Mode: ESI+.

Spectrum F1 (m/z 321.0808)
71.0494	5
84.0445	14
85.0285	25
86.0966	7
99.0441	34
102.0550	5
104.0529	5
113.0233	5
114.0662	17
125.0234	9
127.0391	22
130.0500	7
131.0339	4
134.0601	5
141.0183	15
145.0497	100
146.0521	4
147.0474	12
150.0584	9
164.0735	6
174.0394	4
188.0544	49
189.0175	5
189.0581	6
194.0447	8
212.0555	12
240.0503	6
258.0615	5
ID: Tentative composition C12H17O10+. Confidence 0.63. Retention 0.4 min.
Peak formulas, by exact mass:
- m/z 145.0497 C6H9O4+ (C6H8O6 lost)
- m/z 141.0183 C6H5O4+ (C6H12O6 lost)
- m/z 131.0339 C5H7O4+ (C7H10O6 lost)
- m/z 127.0391 C6H7O3+ (C6H10O7 lost)
- m/z 125.0234 C6H5O3+ (C6H12O7 lost)
- m/z 113.0233 C5H5O3+
- m/z 99.0441 C5H7O2+
- m/z 85.0285 C4H5O2+
- m/z 71.0494 C4H7O+

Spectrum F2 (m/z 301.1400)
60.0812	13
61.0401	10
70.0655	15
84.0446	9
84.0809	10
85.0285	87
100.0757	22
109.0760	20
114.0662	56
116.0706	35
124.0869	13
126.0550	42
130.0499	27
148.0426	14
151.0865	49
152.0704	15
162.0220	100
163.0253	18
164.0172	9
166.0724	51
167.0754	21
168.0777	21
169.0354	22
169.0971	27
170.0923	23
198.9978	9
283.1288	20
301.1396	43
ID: Neutral losses: H2O to 283.1288, C5H8O4 to 169.0971. Small ions: 170.0923 C7H12N3O2+, 130.0499 C5H8NO3+, 126.0550 C6H8NO2+, 124.0869 C6H10N3+, 116.0706 C5H10NO2+, 109.0760 C6H9N2+, 100.0757 C5H10NO+, 85.0285 C4H5O2+, 84.0809 C5H10N+, 84.0446 C4H6NO+, 70.0655 C4H8N+, 60.0812 C3H10N+. Formula candidates: C14H17N6O2+ (score 0.12, explains 80%). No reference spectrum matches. Retention 0.4 min.

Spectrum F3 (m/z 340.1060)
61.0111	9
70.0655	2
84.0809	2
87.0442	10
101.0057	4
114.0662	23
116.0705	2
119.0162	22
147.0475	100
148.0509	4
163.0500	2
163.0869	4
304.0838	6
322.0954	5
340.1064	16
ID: Tentative composition C12H22NO8S+. Confidence 0.81. Retention 0.4 min.
Peak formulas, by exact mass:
- m/z 340.1064 C12H22NO8S+ precursor
- m/z 322.0954 C12H20NO7S+ (H2O lost)
- m/z 304.0838 C12H18NO6S+ (2 H2O lost)
- m/z 147.0475 C6H11O2S+ (C6H11NO6 lost)
- m/z 119.0162 C4H7O2S+
- m/z 87.0442 C4H7O2+
- m/z 61.0111 C2H5S+

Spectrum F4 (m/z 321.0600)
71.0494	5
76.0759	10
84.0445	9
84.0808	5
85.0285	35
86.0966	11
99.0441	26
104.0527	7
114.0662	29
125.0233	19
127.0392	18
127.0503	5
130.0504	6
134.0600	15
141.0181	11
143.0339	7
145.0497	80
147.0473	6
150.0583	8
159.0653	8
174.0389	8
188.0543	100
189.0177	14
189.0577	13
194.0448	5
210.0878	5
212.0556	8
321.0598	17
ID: Neutral losses: C5H8O4 to 189.0177. Small ions: 130.0504 C5H8NO3+, 127.0392 C6H7O3+, 99.0441 C5H7O2+, 86.0966 C5H12N+, 85.0285 C4H5O2+, 84.0445 C4H6NO+, 76.0759 C3H10NO+, 71.0494 C4H7O+. No formula scored well. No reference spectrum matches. Retention 0.4 min.

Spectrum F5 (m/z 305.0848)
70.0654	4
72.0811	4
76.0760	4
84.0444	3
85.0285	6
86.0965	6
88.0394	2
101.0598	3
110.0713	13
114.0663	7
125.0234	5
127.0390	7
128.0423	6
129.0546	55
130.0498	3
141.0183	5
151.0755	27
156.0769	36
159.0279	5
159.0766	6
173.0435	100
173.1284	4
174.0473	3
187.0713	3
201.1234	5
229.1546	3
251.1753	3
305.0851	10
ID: Neutral losses: C5H8O4 to 173.0435. Small ions: 159.0766 C6H11N2O3+, 127.0390 C6H7O3+, 86.0965 C5H12N+, 85.0285 C4H5O2+. No formula scored well. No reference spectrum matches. Retention 0.5 min.

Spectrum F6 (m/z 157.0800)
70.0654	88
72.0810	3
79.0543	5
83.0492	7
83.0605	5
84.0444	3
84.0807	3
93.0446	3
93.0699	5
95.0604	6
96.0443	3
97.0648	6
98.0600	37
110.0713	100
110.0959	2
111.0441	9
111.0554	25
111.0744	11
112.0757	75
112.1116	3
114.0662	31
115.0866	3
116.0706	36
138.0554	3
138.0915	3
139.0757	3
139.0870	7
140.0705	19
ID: Small ions: 95.0604 C5H7N2+, 83.0605 C4H7N2+, 79.0543 C6H7+, 70.0654 C4H8N+. No formula scored well. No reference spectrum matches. Retention 0.5 min.

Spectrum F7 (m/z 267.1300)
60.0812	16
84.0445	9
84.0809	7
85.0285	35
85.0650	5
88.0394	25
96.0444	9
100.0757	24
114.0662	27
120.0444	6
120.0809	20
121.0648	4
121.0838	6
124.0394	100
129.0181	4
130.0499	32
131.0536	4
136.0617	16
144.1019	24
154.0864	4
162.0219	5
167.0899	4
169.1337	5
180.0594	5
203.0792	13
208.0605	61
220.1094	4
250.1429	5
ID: Small ions: 169.1337 C9H17N2O+, 144.1019 C7H14NO2+, 130.0499 C5H8NO3+, 96.0444 C5H6NO+, 88.0394 C3H6NO2+, 85.0285 C4H5O2+, 84.0809 C5H10N+, 84.0445 C4H6NO+, 60.0812 C3H10N+. No formula scored well. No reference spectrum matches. Retention 0.5 min.

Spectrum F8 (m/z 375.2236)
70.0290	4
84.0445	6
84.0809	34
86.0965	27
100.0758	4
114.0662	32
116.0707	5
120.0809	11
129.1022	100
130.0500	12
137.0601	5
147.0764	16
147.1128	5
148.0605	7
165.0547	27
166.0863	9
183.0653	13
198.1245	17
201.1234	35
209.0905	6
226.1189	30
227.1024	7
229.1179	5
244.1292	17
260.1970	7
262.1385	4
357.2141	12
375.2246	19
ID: [M+H]+ of C16H30N4O6; a weak lead is Leu-Lys-Asp, CC(C)CC(N)C(=O)NC(CCCCN)C(=O)NC(CC(=O)O)C(=O)O or something close to it. Confidence 0.51. Retention 0.5 min.
Peak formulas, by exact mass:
- m/z 375.2246 C16H31N4O6+ precursor
- m/z 357.2141 C16H29N4O5+ (H2O lost)
- m/z 262.1385 C10H20N3O5+ (C6H11NO lost)
- m/z 260.1970 C12H26N3O3+ (C4H5NO3 lost)
- m/z 244.1292 C10H18N3O4+ (C6H13NO2 lost)
- m/z 229.1179 C10H17N2O4+ (C6H14N2O2 lost)
- m/z 227.1024 C10H15N2O4+ (C6H16N2O2 lost)
- m/z 226.1189 C10H16N3O3+ (C6H15NO3 lost)
- m/z 201.1234 C9H17N2O3+ (C7H14N2O3 lost)
- m/z 198.1245 C9H16N3O2+ (C7H15NO4 lost)
- m/z 183.0653 C9H11O4+ (C7H20N4O2 lost)
- m/z 166.0863 C9H12NO2+
- m/z 165.0547 C9H9O3+
- m/z 148.0605 C5H10NO4+
- m/z 147.1128 C6H15N2O2+
- m/z 147.0764 C5H11N2O3+
- m/z 137.0601 C8H9O2+
- m/z 130.0500 C5H8NO3+
- m/z 129.1022 C6H13N2O+
- m/z 120.0809 C8H10N+
- m/z 114.0662 C4H8N3O+
- m/z 86.0965 C5H12N+
- m/z 84.0809 C5H10N+
- m/z 84.0445 C4H6NO+

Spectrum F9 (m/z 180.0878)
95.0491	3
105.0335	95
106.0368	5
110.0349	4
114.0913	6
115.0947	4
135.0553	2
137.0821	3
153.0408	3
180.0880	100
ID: Ion C7H10N5O+, likely [M+H]+ of C7H9N5O; structure open. Retention 0.5 min.

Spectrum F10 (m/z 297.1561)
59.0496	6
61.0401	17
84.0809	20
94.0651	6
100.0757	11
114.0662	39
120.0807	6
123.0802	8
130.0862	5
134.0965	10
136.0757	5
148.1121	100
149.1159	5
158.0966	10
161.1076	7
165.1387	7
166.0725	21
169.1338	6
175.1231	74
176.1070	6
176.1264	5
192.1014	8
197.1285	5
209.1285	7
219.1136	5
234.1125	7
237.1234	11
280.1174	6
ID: Small ions: 169.1338 C9H17N2O+, 165.1387 C10H17N2+, 161.1076 C10H13N2+, 158.0966 C11H12N+, 148.1121 C10H14N+, 134.0965 C9H12N+, 120.0807 C8H10N+, 94.0651 C6H8N+, 84.0809 C5H10N+, 59.0496 C3H7O+. Formula candidates: C13H21N4O4+ (score 0.17, explains 94%). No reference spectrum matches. Retention 0.6 min.

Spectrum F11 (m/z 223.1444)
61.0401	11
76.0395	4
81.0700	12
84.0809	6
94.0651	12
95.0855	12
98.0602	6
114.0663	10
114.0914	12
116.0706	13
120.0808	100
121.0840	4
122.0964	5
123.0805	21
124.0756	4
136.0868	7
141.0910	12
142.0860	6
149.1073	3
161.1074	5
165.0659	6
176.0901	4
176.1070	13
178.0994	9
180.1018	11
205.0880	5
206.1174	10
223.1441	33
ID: Tentative composition C12H19N2O2+. This scan alone may not settle the call. Confidence 0.88. Retention 0.6 min.
Peak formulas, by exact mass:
- m/z 223.1441 C12H19N2O2+ precursor
- m/z 206.1174 C12H16NO2+ (NH3 lost)
- m/z 180.1018 C10H14NO2+ (C2H5N lost)
- m/z 176.1070 C11H14NO+ (CH5NO lost)
- m/z 165.0659 C8H9N2O2+ (C4H10 lost)
- m/z 161.1074 C10H13N2+ (C2H6O2 lost)
- m/z 142.0860 C7H12NO2+ (C5H7N lost)
- m/z 141.0910 C8H13O2+ (C4H6N2 lost)
- m/z 123.0805 C8H11O+ (C4H8N2O lost)
- m/z 122.0964 C8H12N+ (C4H7NO2 lost)
- m/z 120.0808 C8H10N+ (C4H9NO2 lost)
- m/z 116.0706 C5H10NO2+ (C7H9N lost)
- m/z 114.0914 C6H12NO+ (C6H7NO lost)
- m/z 98.0602 C5H8NO+ (C7H11NO lost)
- m/z 95.0855 C7H11+ (C5H8N2O2 lost)
- m/z 94.0651 C6H8N+ (C6H11NO2 lost)
- m/z 84.0809 C5H10N+ (C7H9NO2 lost)
- m/z 81.0700 C6H9+ (C6H10N2O2 lost)

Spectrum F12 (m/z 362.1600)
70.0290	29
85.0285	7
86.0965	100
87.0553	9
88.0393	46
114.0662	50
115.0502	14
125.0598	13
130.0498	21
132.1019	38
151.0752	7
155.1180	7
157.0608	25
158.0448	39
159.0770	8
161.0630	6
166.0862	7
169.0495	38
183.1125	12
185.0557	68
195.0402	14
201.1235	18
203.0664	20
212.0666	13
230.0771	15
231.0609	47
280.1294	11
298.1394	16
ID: Small ions: 157.0608 C6H9N2O3+, 155.1180 C8H15N2O+, 130.0498 C5H8NO3+, 125.0598 C7H9O2+, 115.0502 C4H7N2O2+, 88.0393 C3H6NO2+, 87.0553 C3H7N2O+, 86.0965 C5H12N+, 85.0285 C4H5O2+, 70.0290 C3H4NO+. No formula scored well. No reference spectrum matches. Retention 0.6 min.

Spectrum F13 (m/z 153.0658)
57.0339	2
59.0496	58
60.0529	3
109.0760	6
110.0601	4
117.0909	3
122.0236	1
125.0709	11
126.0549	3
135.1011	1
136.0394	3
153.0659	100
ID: [M+H]+ of C7H8N2O2; best candidate, uncertain: N1-Methyl-2-pyridone-5-carboxamide, Cn1cc(C(N)=O)ccc1=O. Confidence 0.59. Retention 0.6 min.
Peak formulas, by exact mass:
- m/z 153.0659 C7H9N2O2+ precursor
- m/z 136.0394 C7H6NO2+ (NH3 lost)
- m/z 126.0549 C6H8NO2+ (HCN lost)
- m/z 125.0709 C6H9N2O+ (CO lost)
- m/z 110.0601 C6H8NO+ (HNCO lost)
- m/z 109.0760 C6H9N2+ (CO2 lost)
- m/z 59.0496 C3H7O+ (C4H2N2O lost)
Possible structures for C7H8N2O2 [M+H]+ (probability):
- N1-Methyl-2-pyridone-5-carboxamide, Cn1cc(C(N)=O)ccc1=O: 59%
- none of these: 41%

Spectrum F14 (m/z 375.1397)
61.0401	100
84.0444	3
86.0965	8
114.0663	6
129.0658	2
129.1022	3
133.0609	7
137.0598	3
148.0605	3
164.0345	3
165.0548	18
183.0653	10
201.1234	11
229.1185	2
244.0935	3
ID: Formula candidates: C15H23N2O9+ (score 0.68, explains 95%). The first would be C15H22N2O9 as [M+H]+. If C15H23N2O9+: fragments: 201.1234 C9H17N2O3+, 183.0653 C9H11O4+, 165.0548 C9H9O3+, 133.0609 C4H9N2O3+, 86.0965 C5H12N+. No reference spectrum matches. Retention 0.6 min.

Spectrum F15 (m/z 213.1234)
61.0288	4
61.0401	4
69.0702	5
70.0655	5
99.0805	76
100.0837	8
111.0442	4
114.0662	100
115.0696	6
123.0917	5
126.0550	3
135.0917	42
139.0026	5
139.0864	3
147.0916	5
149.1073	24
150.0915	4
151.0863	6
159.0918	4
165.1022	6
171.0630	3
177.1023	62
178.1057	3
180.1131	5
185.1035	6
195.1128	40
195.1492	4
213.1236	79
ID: Ion C10H17N2O3+, likely [M+H]+ of C10H16N2O3; structure open. Likely class: Diazines. Confidence 0.99. Retention 0.6 min.
Peak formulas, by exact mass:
- m/z 213.1236 C10H17N2O3+ precursor
- m/z 195.1128 C10H15N2O2+ (H2O lost)
- m/z 177.1023 C10H13N2O+ (2 H2O lost)
- m/z 165.1022 C9H13N2O+ (CH4O2 lost)
- m/z 159.0918 C10H11N2+ (3 H2O lost)
- m/z 151.0863 C8H11N2O+ (C2H6O2 lost)
- m/z 149.1073 C9H13N2+ (CH2O2 + H2O lost)
- m/z 147.0916 C9H11N2+ (CH6O3 lost)
- m/z 135.0917 C8H11N2+ (C2H6O3 lost)
- m/z 123.0917 C7H11N2+ (C3H6O3 lost)
- m/z 99.0805 C6H11O+ (C4H6N2O2 lost)
- m/z 70.0655 C4H8N+ (C6H9NO3 lost)
- m/z 69.0702 C5H9+ (C5H8N2O3 lost)

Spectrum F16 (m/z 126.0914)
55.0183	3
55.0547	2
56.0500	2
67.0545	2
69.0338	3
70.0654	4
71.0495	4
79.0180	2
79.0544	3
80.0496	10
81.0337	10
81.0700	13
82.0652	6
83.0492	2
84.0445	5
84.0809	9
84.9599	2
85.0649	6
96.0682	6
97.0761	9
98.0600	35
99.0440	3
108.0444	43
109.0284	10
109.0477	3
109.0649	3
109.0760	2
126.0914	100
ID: Ion formula C7H12NO+; adduct and structure open. May be an in-source fragment. Confidence 0.99. Retention 0.6 min.
Peak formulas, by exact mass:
- m/z 126.0914 C7H12NO+ precursor
- m/z 109.0649 C7H9O+ (NH3 lost)
- m/z 98.0600 C5H8NO+ (C2H4 lost)
- m/z 85.0649 C5H9O+ (C2H3N lost)
- m/z 84.0809 C5H10N+ (C2H2O lost)
- m/z 84.0445 C4H6NO+ (C3H6 lost)
- m/z 83.0492 C5H7O+ (C2H5N lost)
- m/z 82.0652 C5H8N+ (C2H4O lost)
- m/z 81.0700 C6H9+ (CH3NO lost)
- m/z 81.0337 C5H5O+ (C2H7N lost)
- m/z 80.0496 C5H6N+ (C2H6O lost)
- m/z 79.0544 C6H7+ (CH5NO lost)
- m/z 71.0495 C4H7O+ (C3H5N lost)
- m/z 70.0654 C4H8N+ (C3H4O lost)
- m/z 69.0338 C4H5O+ (C3H7N lost)
- m/z 67.0545 C5H7+ (C2H5NO lost)
- m/z 55.0547 C4H7+ (C3H5NO lost)
- m/z 55.0183 C3H3O+ (C4H9N lost)

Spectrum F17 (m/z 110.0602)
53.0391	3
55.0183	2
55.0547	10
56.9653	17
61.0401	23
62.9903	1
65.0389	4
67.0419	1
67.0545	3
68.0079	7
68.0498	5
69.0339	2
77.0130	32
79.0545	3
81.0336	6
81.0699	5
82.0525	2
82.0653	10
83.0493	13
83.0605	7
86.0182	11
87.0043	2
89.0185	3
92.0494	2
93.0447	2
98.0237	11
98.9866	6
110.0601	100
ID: Tentative composition C6H8NO+. Retention 0.6 min.

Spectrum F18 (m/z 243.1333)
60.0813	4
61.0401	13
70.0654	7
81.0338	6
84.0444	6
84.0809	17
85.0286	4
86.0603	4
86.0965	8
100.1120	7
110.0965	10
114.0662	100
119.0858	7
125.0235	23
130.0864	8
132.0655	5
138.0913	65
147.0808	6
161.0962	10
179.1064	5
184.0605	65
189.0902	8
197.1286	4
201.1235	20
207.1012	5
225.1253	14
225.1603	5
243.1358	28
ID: Ion C11H19N2O4+, likely [M+H]+ of C11H18N2O4; structure open. Likely class: Carboxylic acids and derivatives. Confidence 0.77. Retention 0.6 min.
Peak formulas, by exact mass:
- m/z 243.1358 C11H19N2O4+ precursor
- m/z 201.1235 C9H17N2O3+ (C2H2O lost)
- m/z 197.1286 C10H17N2O2+ (CH2O2 lost)
- m/z 184.0605 C8H10NO4+ (C3H9N lost)
- m/z 147.0808 C10H11O+ (CH8N2O3 lost)
- m/z 138.0913 C8H12NO+ (C3H7NO3 lost)
- m/z 132.0655 C5H10NO3+ (C6H9NO lost)
- m/z 130.0864 C6H12NO2+ (C5H7NO2 lost)
- m/z 125.0235 C6H5O3+ (C5H14N2O lost)
- m/z 119.0858 C9H11+ (C2H8N2O4 lost)
- m/z 110.0965 C7H12N+ (C4H7NO4 lost)
- m/z 100.1120 C6H14N+ (C5H5NO4 lost)
- m/z 86.0965 C5H12N+ (C6H7NO4 lost)
- m/z 86.0603 C4H8NO+ (C7H11NO3 lost)
- m/z 85.0286 C4H5O2+ (C7H14N2O2 lost)
- m/z 84.0809 C5H10N+ (C6H9NO4 lost)
- m/z 84.0444 C4H6NO+ (C7H13NO3 lost)
- m/z 81.0338 C5H5O+ (C6H14N2O3 lost)
- m/z 70.0654 C4H8N+ (C7H11NO4 lost)
- m/z 60.0813 C3H10N+ (C8H9NO4 lost)
Possible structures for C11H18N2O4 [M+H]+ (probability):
- Naepl, CC(=O)NC(CCCCNC=CC=O)C(=O)O: 43%
- none of these: 57%

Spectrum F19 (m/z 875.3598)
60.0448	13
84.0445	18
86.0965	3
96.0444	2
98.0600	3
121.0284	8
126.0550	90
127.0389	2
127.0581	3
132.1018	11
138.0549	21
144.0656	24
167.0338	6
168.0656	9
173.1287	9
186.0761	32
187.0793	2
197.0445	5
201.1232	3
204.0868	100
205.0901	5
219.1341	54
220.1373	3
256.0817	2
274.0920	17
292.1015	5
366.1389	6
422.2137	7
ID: Tentative composition C34H59N4O22+. Confidence 0.68. Retention 0.6 min.
Peak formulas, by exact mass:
- m/z 366.1389 C14H24NO10+
- m/z 274.0920 C11H16NO7+
- m/z 219.1341 C9H19N2O4+
- m/z 204.0868 C8H14NO5+
- m/z 197.0445 C9H9O5+
- m/z 186.0761 C8H12NO4+
- m/z 173.1287 C8H17N2O2+
- m/z 168.0656 C8H10NO3+
- m/z 167.0338 C8H7O4+
- m/z 144.0656 C6H10NO3+
- m/z 138.0549 C7H8NO2+
- m/z 132.1018 C6H14NO2+
- m/z 126.0550 C6H8NO2+
- m/z 121.0284 C7H5O2+
- m/z 84.0445 C4H6NO+
- m/z 60.0448 C2H6NO+

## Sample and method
Organism or sample type: Homo sapiens
Acquired on: Q Exactive
Preparation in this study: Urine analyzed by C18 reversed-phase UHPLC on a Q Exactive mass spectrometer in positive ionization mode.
Method: C18 RP-UHPLC positive mode, Q Exactive
Material: urine
Clinical group: type 1 diabetes
Study: SEED Grants - - Urine
Repository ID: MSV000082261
